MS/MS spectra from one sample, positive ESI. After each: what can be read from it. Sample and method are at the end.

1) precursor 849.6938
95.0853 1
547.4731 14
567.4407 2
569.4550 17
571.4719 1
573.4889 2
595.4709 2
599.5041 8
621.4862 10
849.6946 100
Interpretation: Main product ions: 621.4862 C39H66NaO4+, 547.4731 C35H63O4+. Tentative composition C53H94NaO6+. Elutes at 26.8 min.

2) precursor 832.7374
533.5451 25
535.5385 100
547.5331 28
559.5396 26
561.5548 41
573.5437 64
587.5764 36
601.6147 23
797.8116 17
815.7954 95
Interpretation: Peaks explained: 587.5764 C40H75O2+, 573.5437 C35H73O5+. Tentative composition C52H98NO6+. Some main peaks are unassigned, so the spectrum may be mixed. Elutes at 27.0 min.

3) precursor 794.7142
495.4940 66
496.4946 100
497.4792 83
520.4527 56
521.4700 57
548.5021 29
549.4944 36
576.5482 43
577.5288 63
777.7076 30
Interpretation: Ion formula C49H94NO6+; adduct and structure open. The selected precursor is its M+2 isotope peak. Elutes at 26.8 min.

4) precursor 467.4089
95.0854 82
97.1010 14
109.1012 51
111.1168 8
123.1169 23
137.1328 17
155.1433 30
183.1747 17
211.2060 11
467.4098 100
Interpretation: Fragments: 109.1012 C8H13+, 95.0854 C7H11+. Tentative composition C29H55O4+. Likely class: Glycerolipids. Elutes at 26.7 min.

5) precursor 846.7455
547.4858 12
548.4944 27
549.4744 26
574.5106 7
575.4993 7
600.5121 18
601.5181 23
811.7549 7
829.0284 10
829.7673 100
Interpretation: Tentative composition C53H98NO6+. The selected precursor is its M+2 isotope peak. Elutes at 26.8 min.

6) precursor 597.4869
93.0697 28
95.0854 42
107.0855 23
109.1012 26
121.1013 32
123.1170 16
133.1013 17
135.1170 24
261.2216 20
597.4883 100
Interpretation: Peaks explained: 121.1013 C9H13+, 109.1012 C8H13+, 95.0854 C7H11+, 93.0697 C7H9+. Tentative composition C39H65O4+. Elutes at 27.1 min.

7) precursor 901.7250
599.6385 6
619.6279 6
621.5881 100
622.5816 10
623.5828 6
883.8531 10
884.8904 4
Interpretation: Ion formula C57H98NaO6+; adduct and structure open. A better scan would help confirm this. Elutes at 26.9 min.

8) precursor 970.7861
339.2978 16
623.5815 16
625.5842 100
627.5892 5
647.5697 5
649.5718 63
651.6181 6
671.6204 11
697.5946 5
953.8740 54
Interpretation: Tentative composition C63H104NO6+. A better scan would help confirm this. Elutes at 26.9 min.

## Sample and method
Instrument: LTQ Velos ETD
Study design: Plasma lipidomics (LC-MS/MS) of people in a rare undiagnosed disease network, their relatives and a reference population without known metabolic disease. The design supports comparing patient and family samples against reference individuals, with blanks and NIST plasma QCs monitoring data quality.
Run type: pooled QC
Method: LC-MS/MS lipidomics positive mode
Title: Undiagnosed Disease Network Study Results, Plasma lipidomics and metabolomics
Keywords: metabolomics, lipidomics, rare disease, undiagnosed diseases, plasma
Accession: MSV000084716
